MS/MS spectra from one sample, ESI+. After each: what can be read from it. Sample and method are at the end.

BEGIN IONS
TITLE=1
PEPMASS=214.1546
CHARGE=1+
146.092 999 C5H12N3O2+ (loss of C5H8)
168.081 794
214.155 595 C10H20N3O2+ precursor
154.065 240
87.044 227 C4H7O2+ (loss of C6H13N3)
69.070 192 C5H9+ (loss of C5H11N3O2)
86.060 125 C4H8NO+ (loss of C6H12N2O)
176.938 111
104.071 106 C4H10NO2+ (loss of C6H10N2)
128.082 92 C5H10N3O+ (loss of C5H10O)
84.960 52
169.087 51
194.949 38
196.077 32
60.056 31
172.076 30
204.933 28
72.981 24
END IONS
Ion C10H20N3O2+, likely [M+H]+ of C10H19N3O2; structure open. Confidence 0.73. Eluted at 123 s.
Chance of each structure for C10H19N3O2 [M+H]+: N-(3-carboxypropyl)-N-(3-methyl-2-butenyl) guanidine, CC(C)=CCN(CCCC(=O)O)C(=N)N 20%; CC(C)=CCNC(N)=NCCCC(=O)O 10%; CC(C)=CCOC(=O)CCCN=C(N)N (in silico) 6%; other 64%

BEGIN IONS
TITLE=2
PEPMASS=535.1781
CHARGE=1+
535.178 999 C24H32NaO12+ precursor
143.034 114 C6H7O4+
327.083 38 C16H16NaO6+
365.956 30
202.920 28
83.072 25
END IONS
Best ion formula, uncertain: C24H32NaO12+. Confidence 0.81. Eluted at 142 s.

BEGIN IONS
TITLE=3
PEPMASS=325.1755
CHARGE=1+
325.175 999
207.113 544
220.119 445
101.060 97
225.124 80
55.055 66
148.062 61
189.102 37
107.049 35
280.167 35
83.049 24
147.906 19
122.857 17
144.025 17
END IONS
Small ions: 148.062 C6H6N5+, 107.049 C7H7O+, 101.060 C5H9O2+, 55.055 C4H7+. Eluted at 112 s.

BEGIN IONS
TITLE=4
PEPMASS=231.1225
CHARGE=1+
83.086 999 C6H11+ (loss of C5H8O5)
175.096 485 C8H15O4+ (loss of C3H4O)
111.080 432 C7H11O+ (loss of C4H8O4)
213.043 261
231.119 248
157.086 210 C8H13O3+ (loss of C3H6O2)
184.170 173
55.055 154 C4H7+ (loss of C7H12O5)
69.070 81 C5H9+ (loss of C6H10O5)
57.034 68 C3H5O+ (loss of C8H14O4)
171.116 59
129.091 58 C7H13O2+ (loss of C4H6O3)
93.070 50 C7H9+ (loss of C4H10O5)
139.076 49 C8H11O2+ (loss of C3H8O3)
121.064 47 C8H9O+ (loss of C3H10O4)
192.911 45
175.028 44
172.006 38
67.055 31
END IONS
Ion C11H19O5+, likely [M+H]+ of C11H18O5; structure open. Confidence 0.84. Eluted at 162 s.
Chance of each structure for C11H18O5 [M+H]+: 8-(oxiran-2-ylmethoxy)-8-oxooctanoic acid, O=C(O)CCCCCCC(=O)OCC1CO1 29%; other 71%

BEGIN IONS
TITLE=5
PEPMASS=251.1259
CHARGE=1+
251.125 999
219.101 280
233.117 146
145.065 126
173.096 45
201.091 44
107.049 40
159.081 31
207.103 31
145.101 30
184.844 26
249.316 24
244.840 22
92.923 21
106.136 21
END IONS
Small ions: 145.101 C11H13+. Eluted at 137 s.

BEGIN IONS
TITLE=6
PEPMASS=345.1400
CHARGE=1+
345.142 999 C16H22N2NaO5+ precursor
204.063 274 C9H11NNaO3+ (loss of C7H11NO2)
222.074 85 C9H13NNaO4+ (loss of C7H9NO)
146.058 34 C7H9NNaO+ (loss of C9H13NO4)
205.048 30 C9H10NaO4+ (loss of C7H12N2O)
207.049 29 C8H10NNaO4+•
327.130 28 C16H20N2NaO4+ (loss of H2O)
70.065 27 C4H8N+
181.050 26 C9H9O4+ (loss of C7H13N2NaO)
84.081 25 C5H10N+
301.151 21 C15H22N2NaO3+ (loss of CO2)
155.118 21 C8H15N2O+ (loss of C8H7NaO4)
137.998 19
54.990 19
53.993 15
END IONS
Best ion formula, uncertain: C16H22N2NaO5+. This ion alone may not settle the call. Confidence 0.61. Eluted at 153 s.

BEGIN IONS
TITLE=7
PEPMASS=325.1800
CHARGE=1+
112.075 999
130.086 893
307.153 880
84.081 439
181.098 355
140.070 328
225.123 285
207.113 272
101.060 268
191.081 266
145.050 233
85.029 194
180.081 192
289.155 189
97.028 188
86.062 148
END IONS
Small ions: 130.086 C6H12NO2+, 112.075 C6H10NO+, 101.060 C5H9O2+, 97.028 C5H5O2+, 85.029 C4H5O2+, 84.081 C5H10N+. Eluted at 147 s.

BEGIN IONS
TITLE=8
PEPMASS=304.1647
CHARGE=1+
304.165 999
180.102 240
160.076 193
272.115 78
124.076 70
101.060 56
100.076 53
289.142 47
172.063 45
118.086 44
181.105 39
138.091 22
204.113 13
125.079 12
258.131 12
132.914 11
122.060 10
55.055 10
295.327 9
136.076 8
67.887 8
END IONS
Formula candidates: C16H22N3O3+, score 0.52. The first would be C16H21N3O3 as [M+H]+. If C16H22N3O3+: peaks explained: 204.113 C11H14N3O+, 180.102 C10H14NO2+, 160.076 C10H10NO+, 138.091 C8H12NO+, 124.076 C7H10NO+, 122.060 C7H8NO+, 118.086 C5H12NO2+, 101.060 C5H9O2+, 100.076 C5H10NO+, 55.055 C4H7+. Eluted at 167 s.

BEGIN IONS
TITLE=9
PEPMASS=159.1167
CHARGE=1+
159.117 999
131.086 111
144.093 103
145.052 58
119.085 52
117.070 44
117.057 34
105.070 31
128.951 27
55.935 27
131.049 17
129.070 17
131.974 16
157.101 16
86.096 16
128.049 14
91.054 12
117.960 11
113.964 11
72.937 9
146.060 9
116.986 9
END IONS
Losses from the precursor: C2H4 to 131.086, C3H6 to 117.070, C5H8 to 91.054. Small ions: 157.101 C12H13+, 131.086 C10H11+, 129.070 C10H9+, 119.085 C9H11+, 117.070 C9H9+, 105.070 C8H9+, 91.054 C7H7+. Eluted at 145 s.

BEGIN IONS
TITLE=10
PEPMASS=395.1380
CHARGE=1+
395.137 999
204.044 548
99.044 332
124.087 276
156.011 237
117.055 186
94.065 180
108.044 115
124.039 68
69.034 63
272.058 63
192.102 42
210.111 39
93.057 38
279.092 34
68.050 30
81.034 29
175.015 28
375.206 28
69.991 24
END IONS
Formula candidates: C17H23N4O5S+, score 0.61. The first would be C17H22N4O5S as [M+H]+. If C17H23N4O5S+: main product ions: 272.058 C11H14NO5S+, 192.102 C11H14NO2+, 156.011 C6H6NO2S+, 124.087 C6H10N3+, 124.039 C6H6NO2+, 117.055 C5H9O3+, 108.044 C6H6NO+, 99.044 C5H7O2+, 94.065 C6H8N+, 81.034 C5H5O+, 69.034 C4H5O+, 68.050 C4H6N+. Eluted at 146 s.

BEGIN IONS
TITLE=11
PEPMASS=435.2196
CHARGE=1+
435.220 999 C18H36NaO10+ precursor
87.044 173 C4H7O2+
193.086 141 C11H13O3+
107.049 75 C7H7O+
183.066 46 C9H11O4+
324.960 37
314.963 37
END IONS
Tentatively CCOC(=O)COCCOCCOCCOCCOCCOCCOCCO (C18H36O10, [M+Na]+). This ion alone may not settle the call. Confidence 0.53. Eluted at 151 s.

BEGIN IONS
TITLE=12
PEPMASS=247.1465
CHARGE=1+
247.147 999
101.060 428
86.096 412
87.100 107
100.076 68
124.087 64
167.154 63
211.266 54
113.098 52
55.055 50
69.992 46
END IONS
Formula candidates: C11H23N2O2S+, score 0.28. Small ions: 167.154 C10H19N2+, 101.060 C5H9O2+, 100.076 C5H10NO+, 86.096 C5H12N+, 55.055 C4H7+. Eluted at 121 s.

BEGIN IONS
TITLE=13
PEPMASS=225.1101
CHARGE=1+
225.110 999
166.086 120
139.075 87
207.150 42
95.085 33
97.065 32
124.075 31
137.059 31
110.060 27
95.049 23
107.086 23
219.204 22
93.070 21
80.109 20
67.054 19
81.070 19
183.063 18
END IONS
Losses from the precursor: C3H6 to 183.063. Small ions: 97.065 C6H9O+, 95.085 C7H11+, 95.049 C6H7O+, 81.070 C6H9+, 67.054 C5H7+. Eluted at 155 s.

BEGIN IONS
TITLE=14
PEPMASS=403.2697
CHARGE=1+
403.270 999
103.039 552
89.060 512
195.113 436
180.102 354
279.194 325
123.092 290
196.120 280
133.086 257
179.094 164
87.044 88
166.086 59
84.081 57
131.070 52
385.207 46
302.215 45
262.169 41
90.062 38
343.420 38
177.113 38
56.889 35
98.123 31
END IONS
Small ions: 133.086 C6H13O3+, 131.070 C6H11O3+, 123.092 C7H11N2+, 103.039 C4H7O3+, 89.060 C4H9O2+, 87.044 C4H7O2+, 84.081 C5H10N+. Eluted at 149 s.

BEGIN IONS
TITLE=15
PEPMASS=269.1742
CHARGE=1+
269.174 999 C15H25O4+ precursor
247.027 350
152.070 214
179.106 199 C11H15O2+ (loss of C4H10O2)
197.117 198 C11H17O3+ (loss of C4H8O)
135.080 124 C9H11O+ (loss of C6H14O3)
95.086 69 C7H11+ (loss of C8H14O4)
93.070 60 C7H9+ (loss of C8H16O4)
133.101 58 C10H13+ (loss of C5H12O4)
193.124 43
81.070 40 C6H9+ (loss of C9H16O4)
203.075 37
105.070 36 C8H9+ (loss of C7H16O4)
107.085 35 C8H11+ (loss of C7H14O4)
198.804 35
187.148 33 C14H19+ (loss of CH6O4)
184.943 32
252.751 31
END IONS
Ion C15H25O4+, likely [M+H]+ of C15H24O4; structure open. Confidence 0.78. Eluted at 163 s.

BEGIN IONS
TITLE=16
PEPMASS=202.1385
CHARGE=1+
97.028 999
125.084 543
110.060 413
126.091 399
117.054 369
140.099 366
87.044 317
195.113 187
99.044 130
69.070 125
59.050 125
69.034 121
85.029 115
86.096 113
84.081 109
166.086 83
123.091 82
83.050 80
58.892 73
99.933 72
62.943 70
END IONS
Small ions: 86.096 C5H12N+, 84.081 C5H10N+, 69.070 C5H9+. Eluted at 150 s.

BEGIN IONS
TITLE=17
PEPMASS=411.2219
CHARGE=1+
89.060 999 C4H9O2+
87.044 669 C4H7O2+
111.044 461 C6H7O2+
133.086 437 C6H13O3+
99.044 410 C5H7O2+
69.034 289 C4H5O+
83.049 225 C5H7O+
155.070 217 C8H11O3+
131.070 162 C6H11O3+
125.060 123 C7H9O2+
151.096 84 C6H15O4+
129.054 76 C6H9O3+
175.097 75 C8H15O4+
411.226 72 C18H35O10+ precursor
261.134 64 C12H21O6+ (loss of C6H14O4)
73.029 61 C3H5O2+
137.060 58 C8H9O2+
173.080 48 C8H13O4+
199.096 48 C10H15O4+
95.049 48 C6H7O+
107.070 44 C4H11O3+
85.029 43 C4H5O2+
END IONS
Ion C18H35O10+, likely [M+H]+ of C18H34O10; structure open. Confidence 0.88. Eluted at 146 s.
Chance of each structure for C18H34O10 [M+H]+: OCCOCCOCCOC1COC2C(OCCOCCOCCO)COC12 (in silico) 10%; other 90%

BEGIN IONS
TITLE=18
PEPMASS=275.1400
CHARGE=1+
70.065 999 C4H8N+
275.139 304 C15H19N2O3+ precursor
176.070 57 C10H10NO2+ (loss of C5H9NO)
71.068 42
115.037 39
END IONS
Ion C15H19N2O3+, likely [M+H]+ of C15H18N2O3; structure open. Confidence 0.87. Eluted at 140 s.
Chance of each structure for C15H18N2O3 [M+H]+: O=C(O)C1Cc2ccccc2CN1C(=O)C1CCCN1 18%; O=C(O)C1Cc2ccccc2C(C(=O)C2CCCN2)N1 (in silico) 7%; other 75%

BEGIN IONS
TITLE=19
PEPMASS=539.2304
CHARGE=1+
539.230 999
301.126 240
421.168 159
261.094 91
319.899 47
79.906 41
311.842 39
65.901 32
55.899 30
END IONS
Formula candidates: C27H39O9S+, score 0.37. Eluted at 127 s.

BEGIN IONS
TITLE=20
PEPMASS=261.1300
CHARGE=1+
81.034 999 C5H5O+ (loss of C7H16O5)
261.133 542 C12H21O6+ precursor
59.050 421 C3H7O+
87.044 378 C4H7O2+ (loss of C8H14O4)
69.034 121 C4H5O+ (loss of C8H16O5)
99.044 95 C5H7O2+ (loss of C7H14O4)
83.049 81 C5H7O+ (loss of C7H14O5)
220.124 65
125.890 64
109.029 63 C6H5O2+ (loss of C6H16O4)
97.111 58
61.972 56
END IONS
Best ion formula, uncertain: C12H21O6+. Confidence 0.69. Eluted at 117 s.

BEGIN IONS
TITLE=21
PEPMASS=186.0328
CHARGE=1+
95.060 999 C5H7N2+ (loss of CHNO2S)
122.071 989 C6H8N3+ (loss of O2S)
81.045 450 C4H5N2+ (loss of C2H3NO2S)
125.071 270
99.044 220 C5H7O2+ (loss of CHN3S)
81.034 198 C5H5O+ (loss of CH3N3OS)
109.028 183
127.039 170
68.050 155 C4H6N+ (loss of C2H2N2O2S)
59.050 138 C3H7O+ (loss of C3HN3OS)
111.044 118
69.034 115 C4H5O+ (loss of C2H3N3OS)
97.028 109 C5H5O2+ (loss of CH3N3S)
87.044 101 C4H7O2+ (loss of C2HN3S)
125.023 52
153.054 48
71.050 46 C4H7O+ (loss of C2HN3OS)
54.034 44 C3H4N+ (loss of C3H4N2O2S)
127.075 41
124.087 35
83.049 35
139.076 34
END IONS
Ion formula C6H8N3O2S+; adduct and structure open. A better scan would help confirm this. Confidence 0.97. Eluted at 141 s.

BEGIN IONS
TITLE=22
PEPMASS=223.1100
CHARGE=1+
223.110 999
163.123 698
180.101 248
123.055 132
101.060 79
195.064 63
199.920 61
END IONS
Small ions: 101.060 C5H9O2+. Eluted at 105 s.

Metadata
Species: Homo sapiens
Mass spectrometer: Q Exactive
Sample metadata: time: visit 1; treatment: sleep restriction/sleep loss; method: C18 reverse phase, positive mode, Q Exactive; extract: ethanol-water (9:1); material: stool
Project: ONR Primary - Stool
Repository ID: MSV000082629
